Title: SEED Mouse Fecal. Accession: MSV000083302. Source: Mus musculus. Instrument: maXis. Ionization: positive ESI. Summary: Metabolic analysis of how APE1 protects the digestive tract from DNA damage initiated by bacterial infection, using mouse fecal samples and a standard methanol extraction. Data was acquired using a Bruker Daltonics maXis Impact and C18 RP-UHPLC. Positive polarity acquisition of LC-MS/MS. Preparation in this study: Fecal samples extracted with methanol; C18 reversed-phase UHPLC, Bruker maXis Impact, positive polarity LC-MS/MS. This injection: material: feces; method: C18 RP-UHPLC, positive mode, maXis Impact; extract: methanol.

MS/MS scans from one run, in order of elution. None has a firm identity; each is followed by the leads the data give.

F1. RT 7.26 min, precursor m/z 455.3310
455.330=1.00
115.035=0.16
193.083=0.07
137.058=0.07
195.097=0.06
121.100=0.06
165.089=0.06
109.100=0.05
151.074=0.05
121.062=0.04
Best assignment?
Best ion formula, uncertain: C24H48NaO6+. A better scan would help confirm this. Estimated probability 0.77.
Peaks: 455.330: precursor; 195.097: C9H16NaO3+; 151.074: C9H11O2+; 121.062: C6H10NaO+; 115.035: C3H8NaO3+; 109.100: C8H13+

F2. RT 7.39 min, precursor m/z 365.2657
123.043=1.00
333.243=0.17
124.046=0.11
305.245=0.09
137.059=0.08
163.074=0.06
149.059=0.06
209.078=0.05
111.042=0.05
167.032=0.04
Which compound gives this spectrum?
Best ion formula, uncertain: C22H37O4+. A better scan would help confirm this. Estimated probability 0.89.
Peaks: 333.243: C21H33O3+ (CH4O lost); 305.245: C20H33O2+ (C2H4O2 lost); 209.078: C11H13O4+; 167.032: C8H7O4+; 163.074: C10H11O2+; 149.059: C9H9O2+; 137.059: C8H9O2+; 123.043: C7H7O2+; 111.042: C6H7O2+

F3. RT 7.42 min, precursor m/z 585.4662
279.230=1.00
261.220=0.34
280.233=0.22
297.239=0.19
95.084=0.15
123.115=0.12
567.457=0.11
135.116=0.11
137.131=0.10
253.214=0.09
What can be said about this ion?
Best ion formula, uncertain: C34H65O7+.
Peaks: 567.457: C34H63O6+ (H2O lost); 297.239: C18H33O3+; 279.230: C18H31O2+; 261.220: C18H29O+; 253.214: C16H29O2+; 137.131: C10H17+; 135.116: C10H15+; 123.115: C9H15+; 95.084: C7H11+

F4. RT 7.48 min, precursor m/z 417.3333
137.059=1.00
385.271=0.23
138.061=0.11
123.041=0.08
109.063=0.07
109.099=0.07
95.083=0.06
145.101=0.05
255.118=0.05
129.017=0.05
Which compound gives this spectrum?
Best ion formula, uncertain: C27H45O3+. Estimated probability 0.80.
Peaks: 145.101: C11H13+; 137.059: C8H9O2+; 109.099: C8H13+; 109.063: C7H9O+; 95.083: C7H11+

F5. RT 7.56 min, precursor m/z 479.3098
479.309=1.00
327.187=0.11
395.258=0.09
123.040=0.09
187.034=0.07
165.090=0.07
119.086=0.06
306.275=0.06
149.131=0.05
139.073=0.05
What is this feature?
Tentative formulas, best first: C26H43N2O6+ 0.43.

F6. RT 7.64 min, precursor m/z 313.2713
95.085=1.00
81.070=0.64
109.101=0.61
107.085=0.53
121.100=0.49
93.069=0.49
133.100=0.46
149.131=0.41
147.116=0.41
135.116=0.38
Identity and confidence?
Best ion formula, uncertain: C19H37O3+. Estimated probability 0.54.
Peaks: 149.131: C11H17+; 147.116: C11H15+; 135.116: C10H15+; 133.100: C10H13+; 121.100: C9H13+; 109.101: C8H13+; 107.085: C8H11+; 95.085: C7H11+; 93.069: C7H9+; 81.070: C6H9+

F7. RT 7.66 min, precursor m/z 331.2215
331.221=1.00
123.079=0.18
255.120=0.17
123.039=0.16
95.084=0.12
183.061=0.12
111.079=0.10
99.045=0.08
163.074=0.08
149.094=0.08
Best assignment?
Best ion formula, uncertain: C21H31O3+. A better scan would help confirm this. Estimated probability 0.70.
Peaks: 163.074: C10H11O2+; 149.094: C10H13O+; 111.079: C7H11O+; 99.045: C5H7O2+; 95.084: C7H11+
Structure candidates for C21H30O3 [M+H]+, most likely first: 0.22 6beta-hydroxyprogesterone, CC(=O)C1CCC2C3CC(O)C4=CC(=O)CCC4(C)C3CCC12C; 0.78 other

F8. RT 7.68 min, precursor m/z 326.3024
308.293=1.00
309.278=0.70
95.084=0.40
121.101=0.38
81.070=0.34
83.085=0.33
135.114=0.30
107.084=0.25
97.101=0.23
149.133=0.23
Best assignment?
A weak lead: NAE 18:1, C20H39NO2, [M+H]+. Estimated probability 0.51.
Peaks: 309.278: C20H37O2+ (NH3 lost); 308.293: C20H38NO+ (H2O lost); 149.133: C11H17+; 135.114: C10H15+; 121.101: C9H13+; 107.084: C8H11+; 97.101: C7H13+; 95.084: C7H11+; 83.085: C6H11+; 81.070: C6H9+

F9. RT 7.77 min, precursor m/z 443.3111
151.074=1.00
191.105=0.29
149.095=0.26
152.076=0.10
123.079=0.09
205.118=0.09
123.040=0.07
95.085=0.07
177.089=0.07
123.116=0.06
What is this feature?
[M+H]+ of C28H42O4; a weak lead is CC(=CCCC1(C)CCc2c(C)c(O)cc(C)c2O1)CCC=C(C)CCCC(C)C(=O)O or something close to it. Likely class: Prenol lipids. Estimated probability 0.51.
Peaks: 191.105: C12H15O2+; 177.089: C11H13O2+; 151.074: C9H11O2+; 149.095: C10H13O+; 123.116: C9H15+; 95.085: C7H11+
Structure candidates for C28H42O4 [M+H]+, most likely first: 0.08 CC(=CCCC1(C)CCc2c(C)c(O)cc(C)c2O1)CCC=C(C)CCCC(C)C(=O)O; 0.08 COc1cc(C)c2c(c1)CCC(C)(CCC=C(C)CCC=C(C)CCCC(C)C(=O)O)O2; 0.07 CC(=CCCC1(C)CCc2cc(O)c(C)c(C)c2O1)CCC=C(C)CCCC(C)C(=O)O (in silico); 0.04 COC(=O)C(C)CCCC(C)=CCCC(C)=CCCC1(C)CCc2cc(O)cc(C)c2O1; 0.73 other

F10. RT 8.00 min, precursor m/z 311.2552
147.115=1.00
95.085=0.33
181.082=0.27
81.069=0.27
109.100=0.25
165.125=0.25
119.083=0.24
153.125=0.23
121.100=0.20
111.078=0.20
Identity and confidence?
A weak lead: FA 18:2;O methyl ester, C19H34O3, [M+H]+. Estimated probability 0.54.
Peaks: 165.125: C11H17O+; 153.125: C10H17O+; 147.115: C11H15+; 121.100: C9H13+; 111.078: C7H11O+; 109.100: C8H13+; 95.085: C7H11+; 81.069: C6H9+

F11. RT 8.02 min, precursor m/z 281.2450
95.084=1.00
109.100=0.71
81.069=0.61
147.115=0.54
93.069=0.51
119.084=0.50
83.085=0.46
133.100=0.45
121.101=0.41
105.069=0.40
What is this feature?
Composition C18H33O2+; not identified further. Likely class: Fatty Acyls. A better scan would help confirm this. Estimated probability 0.97.
Peaks: 147.115: C11H15+; 133.100: C10H13+; 121.101: C9H13+; 119.084: C9H11+; 109.100: C8H13+; 105.069: C8H9+; 95.084: C7H11+; 93.069: C7H9+; 83.085: C6H11+; 81.069: C6H9+

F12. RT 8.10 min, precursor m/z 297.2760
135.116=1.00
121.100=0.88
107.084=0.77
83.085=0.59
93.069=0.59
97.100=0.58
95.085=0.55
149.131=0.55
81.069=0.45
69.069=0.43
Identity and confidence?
A weak lead: FA 18:1 methyl ester, C19H36O2, [M+H]+. Estimated probability 0.55.
Peaks: 149.131: C11H17+; 135.116: C10H15+; 121.100: C9H13+; 107.084: C8H11+; 97.100: C7H13+; 95.085: C7H11+; 93.069: C7H9+; 83.085: C6H11+; 81.069: C6H9+; 69.069: C5H9+

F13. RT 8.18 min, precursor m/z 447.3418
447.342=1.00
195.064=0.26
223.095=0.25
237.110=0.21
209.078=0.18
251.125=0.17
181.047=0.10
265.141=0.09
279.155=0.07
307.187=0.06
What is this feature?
Best ion formula, uncertain: C26H48NaO4+. A better scan would help confirm this. Estimated probability 0.80.
Peaks: 447.342: precursor; 307.187: C16H28NaO4+; 279.155: C14H24NaO4+; 265.141: C13H22NaO4+; 251.125: C12H20NaO4+
Structure candidates for C26H48O4 [M+Na]+, most likely first: 0.17 DINCH, CC(C)CCCCCCOC(=O)C1CCCCC1C(=O)OCCCCCCC(C)C; 0.83 other

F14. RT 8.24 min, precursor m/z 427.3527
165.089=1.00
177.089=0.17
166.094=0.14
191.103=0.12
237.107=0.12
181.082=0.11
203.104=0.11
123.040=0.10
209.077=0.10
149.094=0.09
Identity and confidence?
Ion C29H47O2+, likely [M+H]+ of C29H46O2; structure open. A better scan would help confirm this. Estimated probability 0.72.
Peaks: 203.104: C13H15O2+; 177.089: C11H13O2+; 165.089: C10H13O2+; 149.094: C10H13O+
Structure candidates for C29H46O2 [M+H]+, most likely first: 0.10 CC(C)=CCCC(C)=CCCC(C)CCCC1(C)CCc2c(C)c(O)c(C)c(C)c2O1; 0.03 Cc1c(C)c2c(c(C)c1O)CCC(C)(CCCC(C)CC=CC(C)C=CCC(C)C)O2; 0.87 other

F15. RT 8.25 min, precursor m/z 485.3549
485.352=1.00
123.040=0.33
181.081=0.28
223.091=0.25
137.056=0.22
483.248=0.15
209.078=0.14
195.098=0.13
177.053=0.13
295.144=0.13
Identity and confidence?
Best ion formula, uncertain: C29H50NaO4+. Another ion of the same compound would help confirm this. Estimated probability 0.61.
Peaks: 485.352: precursor; 223.091: C10H16NaO4+; 195.098: C9H16NaO3+; 181.081: C8H14NaO3+; 137.056: C6H10NaO2+; 123.040: C5H8NaO2+

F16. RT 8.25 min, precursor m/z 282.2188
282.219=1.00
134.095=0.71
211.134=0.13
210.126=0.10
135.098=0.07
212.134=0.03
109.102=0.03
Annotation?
Tentatively N-phenyl-4-(2,4,4-trimethylpentan-2-yl)aniline, CC(C)(C)CC(C)(C)c1ccc(Nc2ccccc2)cc1 (C20H27N, [M+H]+). Likely class: Benzene and substituted derivatives. Estimated probability 0.56.
Peaks: 282.219: precursor; 210.126: C15H16N+ (C5H12 lost); 134.095: C9H12N+; 109.102: C8H13+
Structure candidates for C20H27N [M+H]+, most likely first: 0.56 N-phenyl-4-(2,4,4-trimethylpentan-2-yl)aniline, CC(C)(C)CC(C)(C)c1ccc(Nc2ccccc2)cc1; 0.10 DBDPA, CC(C)(C)c1ccc(Nc2ccc(C(C)(C)C)cc2)cc1; 0.06 4-(2-methylheptan-2-yl)-N-phenylaniline, CCCCCC(C)(C)c1ccc(Nc2ccccc2)cc1; 0.28 other

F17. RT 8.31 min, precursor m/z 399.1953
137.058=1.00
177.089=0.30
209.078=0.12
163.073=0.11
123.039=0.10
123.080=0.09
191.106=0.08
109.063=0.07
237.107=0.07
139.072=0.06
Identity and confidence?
Tentative formulas, best first: C15H31N2O10+ 0.21.

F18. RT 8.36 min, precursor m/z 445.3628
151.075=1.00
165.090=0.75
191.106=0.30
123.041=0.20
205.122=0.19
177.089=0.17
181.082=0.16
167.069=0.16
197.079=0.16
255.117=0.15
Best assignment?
Best ion formula, uncertain: C29H49O3+. A better scan would help confirm this. Estimated probability 0.86.
Peaks: 205.122: C13H17O2+; 191.106: C12H15O2+; 177.089: C11H13O2+; 167.069: C9H11O3+; 165.090: C10H13O2+; 151.075: C9H11O2+

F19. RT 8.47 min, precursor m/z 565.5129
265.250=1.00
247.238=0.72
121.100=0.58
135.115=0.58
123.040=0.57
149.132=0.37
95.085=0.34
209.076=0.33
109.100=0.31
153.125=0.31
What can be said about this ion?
Composition C36H69O4+; not identified further. Likely class: Fatty Acyls. A better scan would help confirm this. Estimated probability 0.93.
Peaks: 265.250: C18H33O+; 247.238: C18H31+; 153.125: C10H17O+; 149.132: C11H17+; 135.115: C10H15+; 121.100: C9H13+; 109.100: C8H13+; 95.085: C7H11+

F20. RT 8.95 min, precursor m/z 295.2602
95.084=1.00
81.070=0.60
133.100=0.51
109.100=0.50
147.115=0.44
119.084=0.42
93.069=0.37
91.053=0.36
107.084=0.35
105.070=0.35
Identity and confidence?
Probably FA 18:2 methyl ester, C19H34O2, as [M+H]+. Estimated probability 0.79.
Peaks: 147.115: C11H15+; 133.100: C10H13+; 119.084: C9H11+; 109.100: C8H13+; 107.084: C8H11+; 105.070: C8H9+; 95.084: C7H11+; 93.069: C7H9+; 91.053: C7H7+; 81.070: C6H9+

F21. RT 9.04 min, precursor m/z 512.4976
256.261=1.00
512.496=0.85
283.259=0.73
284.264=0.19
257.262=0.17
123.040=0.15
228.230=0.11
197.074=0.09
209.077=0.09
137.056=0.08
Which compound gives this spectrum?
Best ion formula, uncertain: C32H66NO3+. A better scan would help confirm this. Estimated probability 0.78.
Peaks: 512.496: precursor; 283.259: C18H35O2+; 256.261: C16H34NO+; 228.230: C14H30NO+

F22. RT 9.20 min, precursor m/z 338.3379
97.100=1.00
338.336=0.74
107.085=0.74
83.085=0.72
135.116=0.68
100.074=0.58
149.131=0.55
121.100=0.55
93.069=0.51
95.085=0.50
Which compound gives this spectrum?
Ion C22H44NO+, likely [M+H]+ of C22H43NO; structure open. A better scan would help confirm this. Estimated probability 0.86.
Peaks: 338.336: precursor; 149.131: C11H17+; 135.116: C10H15+; 121.100: C9H13+; 107.085: C8H11+; 100.074: C5H10NO+; 97.100: C7H13+; 95.085: C7H11+; 93.069: C7H9+; 83.085: C6H11+

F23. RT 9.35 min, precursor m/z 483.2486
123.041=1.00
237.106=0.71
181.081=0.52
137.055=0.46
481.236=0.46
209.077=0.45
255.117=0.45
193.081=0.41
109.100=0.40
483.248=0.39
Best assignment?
Best ion formula, uncertain: C23H40NaO9+. A better scan would help confirm this. Estimated probability 0.60.
Peaks: 237.106: C11H18NaO4+; 209.077: C9H14NaO4+; 193.081: C9H14NaO3+; 181.081: C8H14NaO3+; 123.041: C5H8NaO2+; 109.100: C8H13+

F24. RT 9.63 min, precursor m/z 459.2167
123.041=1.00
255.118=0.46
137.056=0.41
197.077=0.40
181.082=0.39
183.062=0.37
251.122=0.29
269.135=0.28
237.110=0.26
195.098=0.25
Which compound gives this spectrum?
Not annotated.

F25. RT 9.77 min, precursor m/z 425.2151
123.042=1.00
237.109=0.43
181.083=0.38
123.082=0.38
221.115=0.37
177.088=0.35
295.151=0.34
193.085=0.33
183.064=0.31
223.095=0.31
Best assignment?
Ion C20H34NaO8+, likely [M+Na]+ of C20H34O8; structure open. Estimated probability 0.88.
Peaks: 181.083: C8H14NaO3+; 123.042: C5H8NaO2+

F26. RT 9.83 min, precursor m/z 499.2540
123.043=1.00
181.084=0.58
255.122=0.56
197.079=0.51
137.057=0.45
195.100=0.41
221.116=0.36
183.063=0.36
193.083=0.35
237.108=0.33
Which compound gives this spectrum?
Tentative formulas, best first: C25H39O10+ 0.11.

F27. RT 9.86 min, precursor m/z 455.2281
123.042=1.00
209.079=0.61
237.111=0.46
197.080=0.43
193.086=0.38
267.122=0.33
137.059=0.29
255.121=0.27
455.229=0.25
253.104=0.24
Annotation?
Best ion formula, uncertain: C21H36NaO9+. A better scan would help confirm this. Estimated probability 0.75.
Peaks: 193.086: C11H13O3+; 137.059: C8H9O2+

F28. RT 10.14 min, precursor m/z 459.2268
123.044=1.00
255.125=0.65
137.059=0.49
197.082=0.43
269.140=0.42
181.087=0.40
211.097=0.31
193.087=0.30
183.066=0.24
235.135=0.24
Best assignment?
Tentative formulas, best first: C28H31N2O4+ 0.10.

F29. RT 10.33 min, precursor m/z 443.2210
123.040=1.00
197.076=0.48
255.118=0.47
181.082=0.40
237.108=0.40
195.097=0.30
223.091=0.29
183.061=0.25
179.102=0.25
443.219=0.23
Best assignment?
Best ion formula, uncertain: C20H36NaO9+. Another ion of the same compound would help confirm this. Estimated probability 0.67.
Peaks: 443.219: precursor; 255.118: C11H20NaO5+; 237.108: C11H18NaO4+; 223.091: C10H16NaO4+; 197.076: C8H14NaO4+; 195.097: C9H16NaO3+; 183.061: C7H12NaO4+; 181.082: C8H14NaO3+; 179.102: C9H16NaO2+; 123.040: C5H8NaO2+

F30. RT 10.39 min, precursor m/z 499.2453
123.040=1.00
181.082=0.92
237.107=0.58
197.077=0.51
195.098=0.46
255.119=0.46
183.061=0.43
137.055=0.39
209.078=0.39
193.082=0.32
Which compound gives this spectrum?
Best ion formula, uncertain: C23H40NaO10+. A better scan would help confirm this. Estimated probability 0.66.
Peaks: 237.107: C11H18NaO4+; 197.077: C8H14NaO4+; 195.098: C9H16NaO3+; 193.082: C9H14NaO3+; 183.061: C7H12NaO4+; 181.082: C8H14NaO3+; 137.055: C6H10NaO2+; 123.040: C5H8NaO2+
